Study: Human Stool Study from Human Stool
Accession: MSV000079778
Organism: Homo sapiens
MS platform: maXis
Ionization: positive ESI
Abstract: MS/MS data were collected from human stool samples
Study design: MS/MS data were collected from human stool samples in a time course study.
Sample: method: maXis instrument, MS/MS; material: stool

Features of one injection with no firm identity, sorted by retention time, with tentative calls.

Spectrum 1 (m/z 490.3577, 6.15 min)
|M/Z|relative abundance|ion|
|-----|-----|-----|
|490.357|34|C29H48NO5+ precursor|
|473.348|4||
|472.346|12|C29H46NO4+|
|432.339|4||
|431.338|24||
|430.335|100|C27H44NO3+|
|413.325|10||
|412.324|30|C27H42NO2+|
|401.308|3||
|384.300|8||
|383.297|27|C26H39O2+|
|274.226|12||
|273.223|56|C19H29O+|
|256.215|4||
|255.212|20|C19H27+|
|215.180|3||
|179.108|3||
|178.123|5|C11H16NO+|
|165.092|6|C10H13O2+|
|164.108|3||
|162.137|3||
|161.133|22|C12H17+|
|161.097|7|C11H13O+|
|159.117|4||
|156.102|3||
|147.117|4||
|147.081|3||
|121.066|6|C8H9O+|
Which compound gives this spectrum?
Best ion formula, uncertain: C29H48NO5+. This scan alone may not settle the call.

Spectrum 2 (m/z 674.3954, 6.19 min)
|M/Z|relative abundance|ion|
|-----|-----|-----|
|674.392|20|C38H52N5O6+ precursor|
|549.318|6||
|549.236|5||
|519.234|6||
|458.238|6||
|433.197|7|C27H29O5+|
|400.225|6||
|397.185|7|C21H25N4O4+|
|383.217|6||
|382.209|21||
|331.158|6||
|321.142|5||
|308.112|7||
|305.188|9||
|304.176|6||
|303.170|44||
|291.170|5||
|289.153|7||
|283.153|6||
|258.132|21||
|257.129|100||
|206.080|7|C11H12NO3+|
|181.047|7|C4H9N2O6+|
|180.102|37||
|168.102|12|C9H14NO2+|
|166.087|7|C9H12NO2+|
|138.093|6|C8H12NO+|
|126.092|5|C7H12NO+|
Best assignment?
Best ion formula, uncertain: C38H52N5O6+.

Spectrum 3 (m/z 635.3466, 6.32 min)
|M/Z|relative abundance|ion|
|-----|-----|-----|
|635.349|29|C33H48N4NaO7+ precursor|
|633.331|15||
|470.275|9||
|347.164|15||
|345.184|7||
|345.148|7||
|345.059|11||
|344.175|10||
|343.164|23||
|332.168|29||
|331.166|100||
|329.150|14||
|328.175|7||
|327.171|14||
|315.170|22||
|305.188|7||
|303.170|7||
|299.139|6||
|206.083|7|C11H12NO3+|
|204.065|10||
|203.088|13||
|202.084|49||
|180.103|53||
|168.103|13|C9H14NO2+|
|164.070|11||
|156.078|6||
|148.077|16|C9H10NO+|
|108.083|6|C7H10N+|
What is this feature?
Likely formula C33H48N4O7 ([M+Na]+, ion C33H48N4NaO7+).

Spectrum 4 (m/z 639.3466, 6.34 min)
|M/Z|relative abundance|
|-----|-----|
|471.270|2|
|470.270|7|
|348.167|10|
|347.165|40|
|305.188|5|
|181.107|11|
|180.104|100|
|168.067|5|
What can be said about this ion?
No confident match or formula.

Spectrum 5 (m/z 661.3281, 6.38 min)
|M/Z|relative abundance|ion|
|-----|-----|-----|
|661.325|29|C34H46N4NaO8+ precursor|
|502.256|6||
|492.254|8||
|466.242|3||
|370.153|3||
|369.144|16||
|368.170|3||
|367.164|9||
|367.133|3||
|358.150|17||
|357.146|100||
|347.160|3||
|331.167|4||
|328.168|6||
|327.172|23||
|316.174|7||
|315.171|56||
|293.190|6||
|203.091|6||
|202.085|39||
|190.050|5|C10H8NO3+|
|181.107|4||
|180.103|21||
|176.069|3||
|168.102|7|C9H14NO2+|
|166.085|5||
|148.074|8||
|126.091|4||
Annotation?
Likely formula C34H46N4O8 ([M+Na]+, ion C34H46N4NaO8+). Class: Tetrapyrroles and derivatives.

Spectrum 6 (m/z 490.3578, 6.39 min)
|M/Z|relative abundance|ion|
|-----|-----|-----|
|490.354|45|C29H48NO5+ precursor|
|488.342|38||
|472.348|20|C29H46NO4+|
|470.328|19||
|431.339|36||
|430.335|100|C27H44NO3+|
|429.321|16||
|428.320|88|C27H42NO3+|
|413.326|15||
|412.323|54|C27H42NO2+|
|411.307|15|C24H43O5+|
|410.307|41|C27H40NO2+|
|383.296|36|C26H39O2+|
|382.282|15||
|381.283|26|C26H37O2+|
|274.227|19||
|273.225|92|C19H29O+|
|272.211|18||
|271.207|67|C19H27O+|
|255.213|40|C19H27+|
|213.164|14|C16H21+|
|180.102|18||
|165.091|15|C10H13O2+|
|161.133|49|C12H17+|
|161.096|13|C11H13O+|
|149.098|13|C10H13O+|
|135.082|14|C9H11O+|
|121.066|15|C8H9O+|
Identity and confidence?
Likely formula C29H47NO5 ([M+H]+, ion C29H48NO5+). Class: Steroids and steroid derivatives.
Ranked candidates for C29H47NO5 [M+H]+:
  CC(=O)OC1CC(CO)CNC12OC1CC3C4CCC5CC(O)CCC5(C)C4CCC3(C)C1C2C (in silico) 10%
  CC(=O)OC1CCC2(C)C(CCC3C2CCC2(C)C3CC3OC4(NCC(CO)CC4O)C(C)C32)C1 (in silico) 3%
  not listed 87%

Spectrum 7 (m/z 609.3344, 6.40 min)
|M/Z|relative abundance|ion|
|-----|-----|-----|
|484.248|5||
|482.236|4|C31H32NO4+|
|470.263|5|C26H36N3O5+|
|316.058|7||
|315.137|4||
|315.053|34||
|305.187|8||
|301.156|11||
|294.191|11||
|293.187|65||
|292.178|5||
|291.171|18||
|287.140|6||
|275.178|27||
|274.165|5|C13H24NO5+|
|273.163|9|C21H21+|
|233.166|7|C14H21N2O+|
|181.107|10||
|180.103|100||
|169.106|7||
|168.103|67|C9H14NO2+|
|167.090|9||
|166.087|52|C9H12NO2+|
|150.092|19|C9H12NO+|
|148.076|20|C9H10NO+|
|126.091|5|C7H12NO+|
|108.082|7|C7H10N+|
|106.066|5|C7H8N+|
What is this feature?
Likely formula C33H44N4O7 ([M+H]+, ion C33H45N4O7+). This scan alone may not settle the call.

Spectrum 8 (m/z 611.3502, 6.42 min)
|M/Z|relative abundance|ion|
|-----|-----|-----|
|611.348|3|C33H47N4O7+ precursor|
|593.347|3||
|341.149|3||
|319.167|4||
|316.059|2||
|315.050|3||
|305.188|5||
|303.170|3||
|294.191|16||
|293.188|62||
|291.170|8|C16H23N2O3+|
|277.156|2||
|276.181|9||
|275.178|45||
|273.162|4||
|233.165|4|C14H21N2O+|
|181.106|10||
|180.104|94||
|169.106|10||
|168.103|100|C9H14NO2+|
|167.090|6||
|166.087|23|C9H12NO2+|
|151.095|7||
|150.092|39|C9H12NO+|
|149.081|3||
|148.076|15|C9H10NO+|
|126.091|8|C7H12NO+|
|108.082|9|C7H10N+|
Best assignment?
Best ion formula, uncertain: C33H47N4O7+. Class: Tetrapyrroles and derivatives.
